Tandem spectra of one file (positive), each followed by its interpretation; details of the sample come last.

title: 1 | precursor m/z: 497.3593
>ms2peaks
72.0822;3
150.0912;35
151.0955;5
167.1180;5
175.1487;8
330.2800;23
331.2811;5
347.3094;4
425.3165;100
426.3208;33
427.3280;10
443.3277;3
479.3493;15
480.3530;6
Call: Ion formula probably C27H49N2O6+. RT = 337 s.
Annotated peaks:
- 150.0912 C9H12NO+
- 167.1180 C9H15N2O+
- 175.1487 C13H19+
- 330.2800 C22H36NO+
- 425.3165 C27H41N2O2+
- 479.3493 C27H47N2O5+

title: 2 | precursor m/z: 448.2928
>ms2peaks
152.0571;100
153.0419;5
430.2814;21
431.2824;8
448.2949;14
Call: Likely formula C23H37N5O4 ([M+H]+, ion C23H38N5O4+). RT = 343 s.
Annotated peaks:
- 152.0571 C5H6N5O+
- 430.2814 C23H36N5O3+
- 448.2949 C23H38N5O4+ (precursor)
Ranked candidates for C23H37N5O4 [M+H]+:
- 0.18 O=C(O)CCCCCCCCCCCCCCCCC(=O)Nc1nc2[nH]cnc2c(=O)[nH]1 (in silico)
- 0.82 something else

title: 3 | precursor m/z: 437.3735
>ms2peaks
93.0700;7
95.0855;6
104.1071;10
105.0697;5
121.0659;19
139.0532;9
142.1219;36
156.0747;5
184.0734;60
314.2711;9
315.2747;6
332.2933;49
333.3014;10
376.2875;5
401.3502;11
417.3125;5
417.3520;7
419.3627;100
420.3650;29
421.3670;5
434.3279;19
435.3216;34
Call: Mass differences fit H2O to 419.3627. Small ions: 104.1071 C5H14NO+, 95.0855 C7H11+, 93.0700 C7H9+. No formula scored well. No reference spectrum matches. RT = 348 s

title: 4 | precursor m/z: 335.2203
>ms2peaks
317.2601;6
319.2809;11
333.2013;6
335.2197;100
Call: Ion formula probably C18H32NaO4+. RT = 352 s

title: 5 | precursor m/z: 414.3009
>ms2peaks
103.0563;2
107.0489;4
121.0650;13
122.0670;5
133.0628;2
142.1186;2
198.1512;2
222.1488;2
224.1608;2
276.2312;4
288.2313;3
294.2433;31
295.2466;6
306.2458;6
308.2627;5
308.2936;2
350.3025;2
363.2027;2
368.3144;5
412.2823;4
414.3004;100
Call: Ion formula probably C26H40NO3+. RT = 352 s.
Annotated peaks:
- 107.0489 C7H7O+
- 121.0650 C8H9O+
- 222.1488 C13H20NO2+
- 288.2313 C19H30NO+
- 294.2433 C18H32NO2+
- 414.3004 C26H40NO3+ (precursor)

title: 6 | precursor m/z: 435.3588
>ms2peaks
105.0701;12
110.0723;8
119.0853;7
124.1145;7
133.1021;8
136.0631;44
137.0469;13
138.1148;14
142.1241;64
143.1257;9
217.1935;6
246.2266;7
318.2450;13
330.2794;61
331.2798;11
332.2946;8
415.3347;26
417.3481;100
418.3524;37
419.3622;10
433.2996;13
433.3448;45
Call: Ion formula probably C26H47N2O3+. RT = 354 s.
Annotated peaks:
- 105.0701 C8H9+
- 119.0853 C9H11+
- 133.1021 C10H13+
- 136.0631 C7H8N2O+•
- 137.0469 C7H7NO2+•
- 330.2794 C22H36NO+
- 332.2946 C22H38NO+
- 417.3481 C26H45N2O2+
Ranked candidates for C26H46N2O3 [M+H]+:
- 0.10 CC(CCC(=O)NCCN)C1CCC2C3C(O)CC4CC(O)CCC4(C)C3CCC12C
- 0.90 something else

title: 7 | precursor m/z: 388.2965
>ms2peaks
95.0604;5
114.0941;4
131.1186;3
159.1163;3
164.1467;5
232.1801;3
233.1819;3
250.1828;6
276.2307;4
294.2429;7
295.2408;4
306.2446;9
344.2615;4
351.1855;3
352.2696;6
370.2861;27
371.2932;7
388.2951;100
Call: Likely formula C23H37N3O2 ([M+H]+, ion C23H38N3O2+). RT = 359 s.
Annotated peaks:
- 95.0604 C5H7N2+
- 131.1186 C6H15N2O+
- 159.1163 C12H15+
- 232.1801 C14H22N3+
- 294.2429 C18H32NO2+
- 306.2446 C19H32NO2+
- 370.2861 C23H36N3O+
- 371.2932 C23H37N3O+•
- 388.2951 C23H38N3O2+ (precursor)

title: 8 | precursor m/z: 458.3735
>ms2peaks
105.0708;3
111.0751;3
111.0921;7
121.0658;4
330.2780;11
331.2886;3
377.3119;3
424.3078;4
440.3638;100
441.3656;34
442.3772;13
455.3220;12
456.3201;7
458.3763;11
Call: Mass differences fit H2O to 440.3638. Small ions: 111.0921 C6H11N2+. No formula scored well. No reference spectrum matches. RT = 366 s

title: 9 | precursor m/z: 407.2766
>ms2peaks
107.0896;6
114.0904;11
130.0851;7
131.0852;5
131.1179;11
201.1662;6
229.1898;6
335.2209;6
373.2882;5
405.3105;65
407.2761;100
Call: Small ions: 131.1179 C6H15N2O+, 131.0852 C10H11+. No formula scored well. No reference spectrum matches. RT = 393 s

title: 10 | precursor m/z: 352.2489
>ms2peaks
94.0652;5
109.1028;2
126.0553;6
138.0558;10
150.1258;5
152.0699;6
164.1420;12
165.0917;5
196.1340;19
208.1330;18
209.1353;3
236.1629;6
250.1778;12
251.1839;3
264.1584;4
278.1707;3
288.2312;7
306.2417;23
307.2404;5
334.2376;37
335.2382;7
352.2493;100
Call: Ion formula probably C20H34NO4+. A better scan would help confirm this. RT = 417 s.
Annotated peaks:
- 152.0699 C8H10NO2+
- 165.0917 C10H13O2+
- 196.1340 C11H18NO2+
- 208.1330 C12H18NO2+
- 334.2376 C20H32NO3+
- 352.2493 C20H34NO4+ (precursor)

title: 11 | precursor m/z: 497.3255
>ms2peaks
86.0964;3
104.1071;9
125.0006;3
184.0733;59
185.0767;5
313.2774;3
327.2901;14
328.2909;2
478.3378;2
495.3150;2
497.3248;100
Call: Small ions: 104.1071 C5H14NO+, 86.0964 C5H12N+. No formula scored well. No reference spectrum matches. RT = 439 s

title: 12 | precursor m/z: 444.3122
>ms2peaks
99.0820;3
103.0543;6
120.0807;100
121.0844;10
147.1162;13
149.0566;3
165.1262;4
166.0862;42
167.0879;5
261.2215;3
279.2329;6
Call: Probably FA 18:2 amide of tyrosine, C27H41NO4, as [M+H]+. RT = 454 s.
Annotated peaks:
- 103.0543 C8H7+
- 120.0807 C8H10N+
- 147.1162 C11H15+
- 166.0862 C9H12NO2+
- 279.2329 C18H31O2+

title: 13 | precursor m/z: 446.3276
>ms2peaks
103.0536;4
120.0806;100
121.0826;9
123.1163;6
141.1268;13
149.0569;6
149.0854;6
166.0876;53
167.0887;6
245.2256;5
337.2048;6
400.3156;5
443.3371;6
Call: Ion formula probably C27H44NO4+. This spectrum alone may not be enough to confirm it. RT = 477 s.
Annotated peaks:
- 103.0536 C8H7+
- 120.0806 C8H10N+
- 123.1163 C9H15+
- 141.1268 C9H17O+

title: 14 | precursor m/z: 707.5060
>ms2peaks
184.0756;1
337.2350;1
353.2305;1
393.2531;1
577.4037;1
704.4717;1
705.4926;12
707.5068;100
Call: Ion formula probably C39H72NaO9+. RT = 500 s

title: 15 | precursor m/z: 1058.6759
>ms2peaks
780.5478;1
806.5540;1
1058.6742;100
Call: Tentatively [Ile7]-surfactin, CCC(C)C1NC(=O)C(CC(C)C)NC(=O)C(CC(=O)O)NC(=O)C(C(C)C)NC(=O)C(CC(C)C)NC(=O)C(CC(C)C)NC(=O)C(CCC(=O)O)NC(=O)CC(CCCCCCCCCC(C)C)OC1=O or a related isomer (C53H93N7O13, [M+Na]+). This ion alone may not settle the call. RT = 543 s

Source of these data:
Source given for the study: food metagenome
MS platform: maXis
This injection: extract: ethanol-water (19:1); method: C18 reverse phase UHPLC, ESI positive, Bruker maXis impact HD; setting: solid material, frozen; food category: food_source_plant; material: Grain_mixture_only_brewing
Dataset: GFOP - Food - Beverage - Data set 1
MassIVE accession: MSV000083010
